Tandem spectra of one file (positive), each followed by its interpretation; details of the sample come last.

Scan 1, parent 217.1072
> 55.055 = 0.043 C4H7+ (C6H10O5 lost)
> 83.050 = 0.054 C5H7O+ (C5H10O4 lost)
> 101.060 = 0.038 C5H9O2+ (C5H8O3 lost)
> 111.044 = 0.133 C6H7O2+ (C4H10O3 lost)
> 129.055 = 0.048 C6H9O3+ (C4H8O2 lost)
> 152.939 = 0.036
> 155.070 = 0.187 C8H11O3+ (C2H6O2 lost)
> 173.081 = 0.156 C8H13O4+ (C2H4O lost)
> 175.112 = 0.032
> 188.106 = 0.065
> 189.110 = 0.285
> 217.107 = 1.000 C10H17O5+ precursor
ID: Ion C10H17O5+, likely [M+H]+ of C10H16O5; structure open. Elutes at 2.9 min.
Chance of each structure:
  Lactone G (AA-DEG), O=C1CCCCC(=O)OCCOCCO1 as [M+H]+: 0.30
  bis(2-hydroxyethyl) hexanedioate, O=C(CCCCC(=O)OCCO)OCCO as [M+H-H2O]+: 0.17
  not listed: 0.53

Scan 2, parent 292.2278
> 57.071 = 0.040 C4H9+
> 74.097 = 1.000 C4H12N+
> 176.107 = 0.103 C11H14NO+ (C7H16O lost)
> 204.102 = 0.040
> 222.112 = 0.062
ID: Best ion formula, uncertain: C18H30NO2+. Elutes at 2.1 min.

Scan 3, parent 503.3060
> 71.071 = 0.040
> 74.097 = 0.053
> 87.045 = 0.103 C4H7O2+
> 89.060 = 1.000 C4H9O2+ from *CCOCCO
> 91.058 = 0.045
> 133.086 = 0.294 C6H13O3+ from *CCOCCOCCO
> 167.055 = 0.059 C5H11O6+
> 216.141 = 0.042
> 299.062 = 0.114
> 344.978 = 0.058
ID: Likely undecaethylene glycol, OCCOCCOCCOCCOCCOCCOCCOCCOCCOCCOCCO (C22H46O12, [M+H]+). Class: Organooxygen compounds. Elutes at 1.8 min.
Chance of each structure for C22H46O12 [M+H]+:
  undecaethylene glycol, OCCOCCOCCOCCOCCOCCOCCOCCOCCOCCOCCO: 0.84
  not listed: 0.16

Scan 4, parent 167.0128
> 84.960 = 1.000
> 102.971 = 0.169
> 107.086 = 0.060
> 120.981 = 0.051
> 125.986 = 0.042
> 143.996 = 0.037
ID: Reads as inorganic or metal-containing ion. This scan alone may not settle the call. Elutes at 3.6 min.

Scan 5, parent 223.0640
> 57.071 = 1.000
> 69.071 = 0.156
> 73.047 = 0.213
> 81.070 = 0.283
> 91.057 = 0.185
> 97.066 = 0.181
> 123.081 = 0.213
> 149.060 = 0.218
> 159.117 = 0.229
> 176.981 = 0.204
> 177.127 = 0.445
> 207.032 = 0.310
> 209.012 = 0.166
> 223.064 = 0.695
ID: Small ions: 97.066 C6H9O+, 81.070 C6H9+, 69.071 C5H9+, 57.071 C4H9+. No confident formula. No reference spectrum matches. Elutes at 3.7 min.

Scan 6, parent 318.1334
> 74.097 = 0.045 C4H12N+
> 91.916 = 0.035
> 95.854 = 0.042
> 120.929 = 0.037
> 200.107 = 0.088 C13H14NO+ (C4H6O4 lost)
> 203.000 = 0.036
> 228.101 = 0.161
> 244.097 = 0.062 C14H14NO3+ (C3H6O2 lost)
> 272.060 = 0.066
> 272.091 = 0.749 C15H14NO4+ (C2H6O lost)
> 290.102 = 1.000 C15H16NO5+ (C2H4 lost)
> 303.337 = 0.169
ID: Ion C17H20NO5+, likely [M+H]+ of C17H19NO5; structure open. Elutes at 3.3 min.

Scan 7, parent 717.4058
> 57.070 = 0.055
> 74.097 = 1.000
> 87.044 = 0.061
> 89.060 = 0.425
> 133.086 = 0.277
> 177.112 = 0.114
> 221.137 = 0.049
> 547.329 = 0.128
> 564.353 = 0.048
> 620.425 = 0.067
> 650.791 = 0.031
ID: Small ions: 133.086 C6H13O3+, 89.060 C4H9O2+, 87.044 C4H7O2+, 74.097 C4H12N+, 57.070 C4H9+. Commonly read as 133.086 (polyethylene glycol unit), 89.060 (polyethylene glycol unit), though other structures fit. No confident formula. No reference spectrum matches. Elutes at 1.7 min.

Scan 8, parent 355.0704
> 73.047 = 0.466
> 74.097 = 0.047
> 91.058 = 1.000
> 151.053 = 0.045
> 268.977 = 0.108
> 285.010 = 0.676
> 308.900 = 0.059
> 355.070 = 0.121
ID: Reads as siloxane background ion. Elutes at 2.6 min.

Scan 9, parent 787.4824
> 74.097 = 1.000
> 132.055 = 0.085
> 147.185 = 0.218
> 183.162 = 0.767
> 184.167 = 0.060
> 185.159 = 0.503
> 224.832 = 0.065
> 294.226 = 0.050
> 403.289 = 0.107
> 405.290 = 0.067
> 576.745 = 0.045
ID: Small ions: 132.055 C7H6N3+, 74.097 C4H12N+. No confident formula. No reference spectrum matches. Elutes at 3.5 min.

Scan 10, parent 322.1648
> 74.097 = 0.046 C4H12N+
> 191.094 = 0.189 C11H13NO2+•
> 206.118 = 1.000 C12H16NO2+ (C5H8O3 lost)
> 262.144 = 0.035
> 299.061 = 0.112
> 322.164 = 0.036 C17H24NO5+ precursor
ID: Best ion formula, uncertain: C17H24NO5+. Elutes at 1.9 min.

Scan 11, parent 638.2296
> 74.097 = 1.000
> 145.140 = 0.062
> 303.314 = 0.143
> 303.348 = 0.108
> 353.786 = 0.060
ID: Small ions: 74.097 C4H12N+. Candidate ion formulas, none certain: C26H40NO17+, score 0.34. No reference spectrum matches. Elutes at 1.9 min.

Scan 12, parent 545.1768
> 148.873 = 0.027
> 164.107 = 0.589 C10H14NO+
> 396.058 = 0.108 C17H18NO6S2+ (C10H15N lost)
> 545.177 = 1.000 C27H33N2O6S2+ precursor
ID: Best ion formula, uncertain: C27H33N2O6S2+. Class: Benzene and substituted derivatives. Elutes at 2.9 min.

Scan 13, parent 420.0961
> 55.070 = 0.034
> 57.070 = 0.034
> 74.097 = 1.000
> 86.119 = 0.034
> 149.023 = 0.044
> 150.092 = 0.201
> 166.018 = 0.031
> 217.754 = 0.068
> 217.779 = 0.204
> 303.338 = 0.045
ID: Candidate ion formulas, none certain: C19H19ClN3O6+, score 0.54. Top candidate: [M+H]+ of C19H18ClN3O6. If C19H19ClN3O6+: main product ions: 150.092 C9H12NO+, 74.097 C4H12N+. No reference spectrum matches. Elutes at 2.7 min.

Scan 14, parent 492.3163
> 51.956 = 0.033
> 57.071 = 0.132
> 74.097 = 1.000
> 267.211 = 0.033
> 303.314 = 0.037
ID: Small ions: 74.097 C4H12N+, 57.071 C4H9+. Candidate ion formulas, none certain: C24H46NO9+, score 0.46. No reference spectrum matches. Elutes at 3.4 min.

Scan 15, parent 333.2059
> 71.050 = 0.185 C4H7O+
> 95.086 = 0.095 C7H11+
> 109.101 = 0.200 C8H13+
> 123.117 = 0.173 C9H15+
> 147.117 = 0.110 C11H15+ (C9H14O4 lost)
> 161.095 = 0.104
> 173.133 = 0.109 C13H17+ (C7H12O4 lost)
> 197.133 = 0.096 C15H17+ (C5H12O4 lost)
> 199.149 = 0.237 C15H19+ (C5H10O4 lost)
> 217.159 = 1.000 C15H21O+ (C5H8O3 lost)
> 269.190 = 0.395 C19H25O+ (CH2O2 + H2O lost)
> 287.199 = 0.384
> 303.333 = 0.091
> 333.205 = 0.321 C20H29O4+ precursor
ID: Ion C20H29O4+, likely [M+H]+ of C20H28O4; structure open. Elutes at 3.5 min.

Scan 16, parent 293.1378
> 74.097 = 0.127
> 101.060 = 0.049 C5H9O2+ (C11H12O3 lost)
> 107.086 = 0.458 C8H11+ (C8H10O5 lost)
> 109.101 = 0.139 C8H13+ (C8H8O5 lost)
> 125.096 = 0.140 C8H13O+ (C8H8O4 lost)
> 135.081 = 0.419 C9H11O+ (C7H10O4 lost)
> 153.091 = 1.000 C9H13O2+ (C7H8O3 lost)
> 173.133 = 0.048 C13H17+ (C3H4O5 lost)
> 183.116 = 0.048
> 211.111 = 0.045
> 215.106 = 0.055
> 218.814 = 0.183
> 229.121 = 0.091
> 275.129 = 0.042 C16H19O4+ (H2O lost)
ID: Ion C16H21O5+, likely [M+H]+ of C16H20O5; structure open. Elutes at 2.6 min.

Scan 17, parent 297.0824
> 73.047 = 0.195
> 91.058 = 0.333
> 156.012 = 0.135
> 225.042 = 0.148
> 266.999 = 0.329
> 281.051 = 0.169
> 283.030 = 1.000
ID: Likely iron adduct ion: FeC10H25O4S+. Elutes at 3.2 min.

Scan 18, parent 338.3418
> 57.071 = 0.119 C4H9+
> 58.066 = 1.000 C3H8N+
> 69.070 = 0.148 C5H9+
> 71.086 = 0.073 C5H11+
> 81.070 = 0.081 C6H9+
> 83.086 = 0.177 C6H11+
> 84.081 = 0.106 C5H10N+
> 95.086 = 0.066 C7H11+
> 97.101 = 0.114 C7H13+
> 111.117 = 0.052 C8H15+
> 121.101 = 0.052 C9H13+
> 149.132 = 0.054 C11H17+ (C11H27NO lost)
> 219.743 = 0.168
> 292.117 = 0.108
ID: Ion C22H44NO+, likely [M+H]+ of C22H43NO; structure open. Elutes at 2.2 min.

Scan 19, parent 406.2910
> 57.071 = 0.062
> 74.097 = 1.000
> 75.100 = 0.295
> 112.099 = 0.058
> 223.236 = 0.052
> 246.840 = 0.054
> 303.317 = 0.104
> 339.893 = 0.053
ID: Small ions: 74.097 C4H12N+, 57.071 C4H9+. No confident formula. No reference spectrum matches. Elutes at 3.8 min.

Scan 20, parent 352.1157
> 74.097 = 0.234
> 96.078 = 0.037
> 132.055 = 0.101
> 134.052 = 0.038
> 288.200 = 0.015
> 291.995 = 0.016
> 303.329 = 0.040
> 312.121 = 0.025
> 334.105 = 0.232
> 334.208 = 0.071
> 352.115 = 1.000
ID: Candidate ion formulas, none certain: C18H19NNaO5+, score 0.75. Top candidate: [M+Na]+ of C18H19NO5. If C18H19NNaO5+: peaks explained: 334.105 C18H17NNaO4+, 96.078 C4H11NNa+, 74.097 C4H12N+. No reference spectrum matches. Elutes at 3.3 min.

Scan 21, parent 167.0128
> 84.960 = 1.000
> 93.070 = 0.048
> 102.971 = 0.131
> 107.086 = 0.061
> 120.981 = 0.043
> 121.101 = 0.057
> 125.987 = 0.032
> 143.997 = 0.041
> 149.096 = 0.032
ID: Likely calcium adduct ion: CaC5H7N2O2+. Elutes at 2.9 min.

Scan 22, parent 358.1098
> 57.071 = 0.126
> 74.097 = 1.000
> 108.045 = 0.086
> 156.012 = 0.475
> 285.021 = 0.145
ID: Small ions: 108.045 C6H6NO+, 74.097 C4H12N+, 57.071 C4H9+. No confident formula. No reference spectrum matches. Elutes at 2.1 min.

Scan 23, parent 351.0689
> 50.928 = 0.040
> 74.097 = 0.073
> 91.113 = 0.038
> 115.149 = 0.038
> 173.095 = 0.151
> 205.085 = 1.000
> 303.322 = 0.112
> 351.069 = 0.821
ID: Small ions: 74.097 C4H12N+. Candidate ion formulas, none certain: C14H16NaO9+, score 0.13. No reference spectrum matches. Elutes at 1.8 min.

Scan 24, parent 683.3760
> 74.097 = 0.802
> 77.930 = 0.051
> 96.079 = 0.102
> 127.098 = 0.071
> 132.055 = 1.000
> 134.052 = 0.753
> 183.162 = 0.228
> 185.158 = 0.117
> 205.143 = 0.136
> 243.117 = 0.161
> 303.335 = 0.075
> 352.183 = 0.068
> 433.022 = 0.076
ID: Small ions: 127.098 C5H11N4+, 74.097 C4H12N+. No confident formula. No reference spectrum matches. Elutes at 2.6 min.

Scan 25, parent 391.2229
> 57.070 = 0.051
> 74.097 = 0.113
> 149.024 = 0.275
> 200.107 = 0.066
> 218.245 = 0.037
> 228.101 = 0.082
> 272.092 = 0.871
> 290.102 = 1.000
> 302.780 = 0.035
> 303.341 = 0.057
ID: Small ions: 74.097 C4H12N+, 57.070 C4H9+. Candidate ion formulas, none certain: C21H31N2O5+, score 0.26. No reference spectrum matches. Elutes at 3.2 min.

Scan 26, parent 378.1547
> 212.107 = 0.093 C14H14NO+ (C5H10O6 lost)
> 216.101 = 0.076
> 228.102 = 0.086 C14H14NO2+ (C5H10O5 lost)
> 229.109 = 0.101
> 246.111 = 0.069
> 254.080 = 0.097
> 255.090 = 0.144 C15H13NO3+•
> 256.097 = 0.136 C15H14NO3+ (C4H10O4 lost)
> 260.128 = 0.203
> 286.107 = 0.301 C13H18O7+•
> 288.123 = 0.330 C16H18NO4+ (C3H6O3 lost)
> 300.087 = 0.126 C16H14NO5+ (C3H10O2 lost)
> 332.113 = 1.000 C17H18NO6+ (C2H6O lost)
> 360.145 = 0.455 C19H22NO6+ (H2O lost)
ID: Ion C19H24NO7+, likely [M+H]+ of C19H23NO7; structure open. Elutes at 2.8 min.

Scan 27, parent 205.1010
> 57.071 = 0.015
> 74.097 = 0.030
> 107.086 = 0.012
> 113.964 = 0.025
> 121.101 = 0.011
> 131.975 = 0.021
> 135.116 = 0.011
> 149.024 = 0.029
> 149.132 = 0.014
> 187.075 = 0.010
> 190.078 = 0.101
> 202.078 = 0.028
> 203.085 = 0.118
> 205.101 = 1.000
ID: Best ion formula, uncertain: C16H13+. May be an in-source fragment. Elutes at 3.4 min.

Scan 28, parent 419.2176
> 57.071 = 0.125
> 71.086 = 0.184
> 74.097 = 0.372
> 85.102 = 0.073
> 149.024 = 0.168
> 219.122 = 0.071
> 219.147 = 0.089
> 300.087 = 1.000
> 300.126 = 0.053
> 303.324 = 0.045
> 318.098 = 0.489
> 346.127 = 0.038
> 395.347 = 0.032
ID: Small ions: 85.102 C6H13+, 74.097 C4H12N+, 71.086 C5H11+, 57.071 C4H9+. Candidate ion formulas, none certain: C22H31N2O6+, score 0.29. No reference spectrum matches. Elutes at 2.7 min.

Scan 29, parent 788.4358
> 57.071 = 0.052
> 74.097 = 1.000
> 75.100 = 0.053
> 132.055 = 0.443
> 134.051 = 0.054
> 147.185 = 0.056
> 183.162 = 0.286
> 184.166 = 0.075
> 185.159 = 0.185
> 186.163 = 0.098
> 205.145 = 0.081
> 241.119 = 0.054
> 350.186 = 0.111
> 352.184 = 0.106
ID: Small ions: 74.097 C4H12N+, 57.071 C4H9+. No confident formula. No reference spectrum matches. Elutes at 1.9 min.

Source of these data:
Run type: pooled QC
Project: ChemProp2-Xenobiotic Metabolism
Tags: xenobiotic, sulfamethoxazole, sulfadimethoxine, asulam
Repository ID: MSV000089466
